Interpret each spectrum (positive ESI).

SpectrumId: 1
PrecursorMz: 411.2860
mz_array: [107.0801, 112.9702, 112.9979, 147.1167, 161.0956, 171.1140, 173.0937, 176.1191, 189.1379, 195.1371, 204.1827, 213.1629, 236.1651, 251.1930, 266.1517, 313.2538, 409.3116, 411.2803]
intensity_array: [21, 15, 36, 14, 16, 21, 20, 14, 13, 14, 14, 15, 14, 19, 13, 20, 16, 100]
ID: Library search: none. Formula: undetermined. Small ions: 147.1167 C11H15+. Eluted at 474 s.

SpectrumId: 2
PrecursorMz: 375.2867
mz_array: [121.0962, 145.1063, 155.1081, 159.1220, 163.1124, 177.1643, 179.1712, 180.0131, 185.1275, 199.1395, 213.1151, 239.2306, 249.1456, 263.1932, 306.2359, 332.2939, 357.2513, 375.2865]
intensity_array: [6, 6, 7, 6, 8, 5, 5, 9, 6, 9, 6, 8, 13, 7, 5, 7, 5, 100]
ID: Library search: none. Formula: undetermined. Small ions: 155.1081 C9H15O2+, 121.0962 C4H13N2O2+. Eluted at 453 s.

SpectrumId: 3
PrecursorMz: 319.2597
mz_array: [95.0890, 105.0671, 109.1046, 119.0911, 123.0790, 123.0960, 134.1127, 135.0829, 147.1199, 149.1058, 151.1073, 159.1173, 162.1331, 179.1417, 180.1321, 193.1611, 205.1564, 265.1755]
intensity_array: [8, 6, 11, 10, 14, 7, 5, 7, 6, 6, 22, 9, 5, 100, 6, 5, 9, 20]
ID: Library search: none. Formula: undetermined. Small ions: 151.1073 C5H15N2O3+. Eluted at 518 s.

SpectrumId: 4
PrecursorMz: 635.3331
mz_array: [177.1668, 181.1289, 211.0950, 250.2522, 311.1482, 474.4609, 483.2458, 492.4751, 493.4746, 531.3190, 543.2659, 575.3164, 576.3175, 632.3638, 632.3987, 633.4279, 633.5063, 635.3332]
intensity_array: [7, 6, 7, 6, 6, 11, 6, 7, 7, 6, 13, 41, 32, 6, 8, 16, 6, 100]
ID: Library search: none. Formula: undetermined. Neutral losses: C2H4O2 to 575.3164. Eluted at 485 s.

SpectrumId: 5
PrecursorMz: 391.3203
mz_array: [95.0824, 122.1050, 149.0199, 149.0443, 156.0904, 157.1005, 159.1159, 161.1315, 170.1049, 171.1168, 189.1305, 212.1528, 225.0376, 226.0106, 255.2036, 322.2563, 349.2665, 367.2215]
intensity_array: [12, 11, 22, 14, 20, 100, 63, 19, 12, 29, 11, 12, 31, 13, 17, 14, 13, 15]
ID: Tentative composition C25H43O3+. Eluted at 494 s.

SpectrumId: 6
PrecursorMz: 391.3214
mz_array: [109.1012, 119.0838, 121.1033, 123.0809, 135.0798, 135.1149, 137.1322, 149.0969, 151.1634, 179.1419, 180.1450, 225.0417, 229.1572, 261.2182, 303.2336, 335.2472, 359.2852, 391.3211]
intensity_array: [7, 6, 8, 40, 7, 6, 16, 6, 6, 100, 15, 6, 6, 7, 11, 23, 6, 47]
annotation: ["C8H13+", null, null, "C8H11O+", "C9H11O+", null, "C10H17+", "C10H13O+", null, "C12H19O+", null, null, null, null, "C20H31O2+", null, null, "C25H43O3+ precursor"]
ID: Tentative composition C25H43O3+. Confidence 0.63. Eluted at 480 s.

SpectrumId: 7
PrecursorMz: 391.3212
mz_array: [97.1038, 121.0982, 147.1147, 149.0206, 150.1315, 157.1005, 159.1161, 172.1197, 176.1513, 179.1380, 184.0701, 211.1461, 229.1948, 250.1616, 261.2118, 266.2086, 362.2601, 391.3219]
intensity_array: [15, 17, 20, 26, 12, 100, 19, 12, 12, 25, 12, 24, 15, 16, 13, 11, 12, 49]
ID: Tentative composition C25H43O3+. Some main peaks are unassigned, so the spectrum may be mixed. Eluted at 493 s.

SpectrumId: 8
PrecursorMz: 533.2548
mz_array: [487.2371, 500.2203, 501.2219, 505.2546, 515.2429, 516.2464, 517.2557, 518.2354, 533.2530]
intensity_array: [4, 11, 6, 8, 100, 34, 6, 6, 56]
annotation: [null, null, null, null, "C33H31N4O2+", null, null, null, "C33H33N4O3+ precursor"]
ID: Tentative composition C33H33N4O3+. Confidence 0.60. Eluted at 456 s.

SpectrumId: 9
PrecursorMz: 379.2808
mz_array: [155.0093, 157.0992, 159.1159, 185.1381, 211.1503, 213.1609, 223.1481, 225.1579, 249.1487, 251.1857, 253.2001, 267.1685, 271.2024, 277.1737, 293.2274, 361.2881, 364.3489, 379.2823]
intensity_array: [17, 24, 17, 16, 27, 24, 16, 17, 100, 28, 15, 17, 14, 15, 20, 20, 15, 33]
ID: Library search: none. Formula: undetermined. Eluted at 468 s.

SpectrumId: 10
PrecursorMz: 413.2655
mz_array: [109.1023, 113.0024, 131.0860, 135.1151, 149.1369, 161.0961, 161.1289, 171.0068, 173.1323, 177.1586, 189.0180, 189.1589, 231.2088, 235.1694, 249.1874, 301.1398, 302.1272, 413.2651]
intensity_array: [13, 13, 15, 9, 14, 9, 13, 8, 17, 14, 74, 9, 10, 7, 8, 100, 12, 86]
annotation: ["C8H13+", null, "C10H11+", null, null, "C11H13O+", null, null, "C13H17+", null, null, null, null, "C15H23O2+", null, "C16H22NaO4+", null, "C24H38NaO4+ precursor"]
ID: Tentatively Diisooctyl phthalate, CC(C)CCCCCOC(=O)c1ccccc1C(=O)OCCCCCC(C)C or a related isomer (C24H38O4, [M+Na]+). Likely class: Benzene and substituted derivatives. Confidence 0.55. Eluted at 506 s.
Possible structures for C24H38O4 [M+Na]+ (probability): 0.25 Dioctyl Phthalate, CCCCCCCCOC(=O)c1ccccc1C(=O)OCCCCCCCC; 0.11 Diisooctyl phthalate, CC(C)CCCCCOC(=O)c1ccccc1C(=O)OCCCCCC(C)C; 0.03 2-hexadecoxycarbonylbenzoic acid, CCCCCCCCCCCCCCCCOC(=O)c1ccccc1C(=O)O; 0.61 none of these

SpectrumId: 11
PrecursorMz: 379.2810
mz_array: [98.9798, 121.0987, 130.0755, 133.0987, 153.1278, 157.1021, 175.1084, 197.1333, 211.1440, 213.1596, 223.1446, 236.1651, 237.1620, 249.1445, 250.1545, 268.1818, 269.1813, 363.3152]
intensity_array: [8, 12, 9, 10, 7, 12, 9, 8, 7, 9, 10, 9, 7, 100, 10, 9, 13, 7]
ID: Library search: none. Formula: undetermined. Small ions: 157.1021 C12H13+. Eluted at 467 s.

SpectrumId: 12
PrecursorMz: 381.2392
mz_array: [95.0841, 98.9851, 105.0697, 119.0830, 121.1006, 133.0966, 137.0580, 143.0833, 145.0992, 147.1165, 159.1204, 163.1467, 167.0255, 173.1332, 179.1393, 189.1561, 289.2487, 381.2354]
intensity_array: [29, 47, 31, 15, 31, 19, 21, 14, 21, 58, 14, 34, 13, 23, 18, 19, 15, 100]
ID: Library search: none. Tentative formulas, best first: C19H30N6NaO+ 0.24. Small ions: 173.1332 C13H17+, 133.0966 C5H13N2O2+, 105.0697 C8H9+. Eluted at 438 s.

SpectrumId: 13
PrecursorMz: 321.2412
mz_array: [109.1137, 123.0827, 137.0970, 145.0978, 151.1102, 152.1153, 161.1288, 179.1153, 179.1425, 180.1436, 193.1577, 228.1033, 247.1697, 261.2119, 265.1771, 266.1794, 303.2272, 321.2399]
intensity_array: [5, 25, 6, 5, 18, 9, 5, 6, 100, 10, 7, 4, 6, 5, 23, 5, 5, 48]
annotation: [null, null, "C9H13O+", null, null, null, null, null, "C12H19O+", null, "C13H21O+", null, "C16H23O2+", null, null, null, null, "C20H33O3+ precursor"]
ID: Composition C20H33O3+; not identified further. A better scan would help confirm this. Confidence 0.98. Eluted at 521 s.

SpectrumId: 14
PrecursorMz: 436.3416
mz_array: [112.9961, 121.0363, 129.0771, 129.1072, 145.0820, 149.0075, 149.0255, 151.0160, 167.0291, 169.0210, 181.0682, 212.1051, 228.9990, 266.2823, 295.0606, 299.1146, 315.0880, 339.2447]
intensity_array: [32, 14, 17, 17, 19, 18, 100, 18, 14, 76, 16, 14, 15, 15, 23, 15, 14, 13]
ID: Tentative composition C26H46NO4+. Some main peaks are unassigned, so the spectrum may be mixed. Eluted at 509 s.

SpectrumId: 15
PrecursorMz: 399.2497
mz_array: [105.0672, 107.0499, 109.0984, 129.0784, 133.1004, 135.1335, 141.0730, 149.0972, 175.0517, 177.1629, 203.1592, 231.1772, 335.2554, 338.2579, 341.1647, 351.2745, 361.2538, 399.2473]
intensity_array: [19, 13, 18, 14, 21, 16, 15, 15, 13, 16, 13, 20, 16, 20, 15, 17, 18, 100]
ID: Tentative composition C23H36NaO4+. A better scan would help confirm this. Eluted at 424 s.

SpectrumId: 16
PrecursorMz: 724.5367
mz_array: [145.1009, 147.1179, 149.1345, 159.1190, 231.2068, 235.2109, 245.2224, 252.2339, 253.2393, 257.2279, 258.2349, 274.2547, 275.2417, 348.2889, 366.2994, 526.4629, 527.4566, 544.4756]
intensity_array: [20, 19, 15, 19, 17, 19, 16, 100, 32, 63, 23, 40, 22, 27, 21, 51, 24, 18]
annotation: ["C11H13+", "C11H15+", null, null, null, null, null, "C16H30NO+", null, "C19H29+", null, "C19H32N+", null, "C22H38NO2+", "C22H40NO3+", "C35H60NO2+", null, "C35H62NO3+"]
ID: Probably HexCer 35:4;O3, C41H73NO9, as [M+H]+. Confidence 0.78. Eluted at 507 s.

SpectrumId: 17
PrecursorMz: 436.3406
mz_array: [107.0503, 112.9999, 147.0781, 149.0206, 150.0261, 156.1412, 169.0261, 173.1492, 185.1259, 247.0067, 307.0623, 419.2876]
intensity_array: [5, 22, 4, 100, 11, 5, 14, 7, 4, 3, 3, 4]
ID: Tentative composition C26H46NO4+. A better scan would help confirm this. Some main peaks are unassigned, so the spectrum may be mixed. Eluted at 507 s.

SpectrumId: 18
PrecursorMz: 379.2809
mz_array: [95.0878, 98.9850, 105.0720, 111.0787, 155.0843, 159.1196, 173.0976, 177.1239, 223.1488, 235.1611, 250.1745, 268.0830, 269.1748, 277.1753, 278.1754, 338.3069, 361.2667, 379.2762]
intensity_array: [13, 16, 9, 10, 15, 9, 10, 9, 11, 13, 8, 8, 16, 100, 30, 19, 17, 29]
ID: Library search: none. Tentative formulas, best first: C18H39N2O6+ 0.22. Eluted at 465 s.

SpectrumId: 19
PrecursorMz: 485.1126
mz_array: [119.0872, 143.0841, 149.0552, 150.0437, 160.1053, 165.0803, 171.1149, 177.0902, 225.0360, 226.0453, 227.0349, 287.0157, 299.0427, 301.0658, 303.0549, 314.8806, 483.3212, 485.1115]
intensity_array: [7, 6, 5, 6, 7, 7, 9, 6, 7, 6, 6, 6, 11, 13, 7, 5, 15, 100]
annotation: ["C6H12FO+", null, null, null, null, "C7H11FN2Na+", null, null, null, null, null, null, null, null, null, null, null, "C23H21F3N2NaO3S+ precursor"]
ID: Composition C23H21F3N2NaO3S+; not identified further. Another ion of the same compound would help confirm this. Confidence 0.90. Eluted at 431 s.

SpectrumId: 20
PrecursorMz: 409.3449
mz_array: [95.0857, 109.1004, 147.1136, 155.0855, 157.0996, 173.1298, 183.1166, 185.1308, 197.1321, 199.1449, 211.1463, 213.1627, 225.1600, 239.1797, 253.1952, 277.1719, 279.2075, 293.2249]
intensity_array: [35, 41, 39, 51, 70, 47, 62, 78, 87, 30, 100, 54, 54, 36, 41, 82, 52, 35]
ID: Tentative composition C29H45O+. A better scan would help confirm this. Some main peaks are unassigned, so the spectrum may be mixed. Eluted at 493 s.

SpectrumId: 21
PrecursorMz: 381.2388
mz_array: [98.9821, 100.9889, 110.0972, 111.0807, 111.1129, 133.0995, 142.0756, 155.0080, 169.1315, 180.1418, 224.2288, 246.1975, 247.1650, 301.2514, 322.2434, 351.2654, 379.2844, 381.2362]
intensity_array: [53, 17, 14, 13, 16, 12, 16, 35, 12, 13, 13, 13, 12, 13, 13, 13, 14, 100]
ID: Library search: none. Formula: undetermined. Small ions: 110.0972 C7H12N+. Eluted at 434 s.

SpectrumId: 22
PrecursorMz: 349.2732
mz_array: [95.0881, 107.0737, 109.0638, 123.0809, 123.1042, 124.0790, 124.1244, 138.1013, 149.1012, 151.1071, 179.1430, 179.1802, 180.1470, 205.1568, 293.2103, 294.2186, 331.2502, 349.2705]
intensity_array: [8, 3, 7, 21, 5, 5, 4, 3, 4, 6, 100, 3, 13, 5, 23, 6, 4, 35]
annotation: [null, null, "C7H9O+", "C8H11O+", null, null, null, null, null, null, "C12H19O+", null, null, null, "C18H29O3+", null, null, "C22H37O3+ precursor"]
ID: C22H37O3+; most likely C22H36O3 as [M+H]+. No structure assigned. Confidence 0.75. Eluted at 520 s.

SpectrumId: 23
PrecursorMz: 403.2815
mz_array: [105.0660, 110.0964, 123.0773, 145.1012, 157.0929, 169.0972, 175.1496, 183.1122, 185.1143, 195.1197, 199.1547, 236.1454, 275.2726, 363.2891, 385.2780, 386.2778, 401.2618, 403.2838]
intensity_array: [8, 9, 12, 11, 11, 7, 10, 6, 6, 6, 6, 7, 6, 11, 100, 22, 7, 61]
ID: Tentative composition C23H40NaO4+. Eluted at 453 s.

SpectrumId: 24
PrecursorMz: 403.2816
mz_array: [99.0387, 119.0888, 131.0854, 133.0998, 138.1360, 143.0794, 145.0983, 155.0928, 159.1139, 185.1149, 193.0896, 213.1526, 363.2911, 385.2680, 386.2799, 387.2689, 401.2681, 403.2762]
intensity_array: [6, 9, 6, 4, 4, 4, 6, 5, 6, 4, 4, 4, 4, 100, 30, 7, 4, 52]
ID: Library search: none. Tentative formulas, best first: C20H39N2O6+ 0.27. Small ions: 131.0854 C10H11+. Eluted at 452 s.

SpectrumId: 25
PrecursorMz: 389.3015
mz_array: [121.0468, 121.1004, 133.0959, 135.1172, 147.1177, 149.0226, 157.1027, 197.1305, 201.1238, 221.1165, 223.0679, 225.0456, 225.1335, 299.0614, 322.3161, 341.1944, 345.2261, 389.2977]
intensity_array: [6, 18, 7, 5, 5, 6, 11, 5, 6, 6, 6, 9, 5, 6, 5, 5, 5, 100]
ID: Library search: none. Formula: undetermined. Small ions: 147.1177 C11H15+, 135.1172 C10H15+. Eluted at 498 s.

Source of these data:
Organism: Oculina patagonica
Instrument: maXis
Treatment: coral with the two vibrios in separate membranes
Method: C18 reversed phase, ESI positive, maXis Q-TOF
Setting: 28 °C
Material: coral tissue
Study: Metabolomes from O. patagonica - V. mediterranei - V. coralliilyticus co-cultures
Keywords: Coral, vibrio, Coral bleaching
Accession: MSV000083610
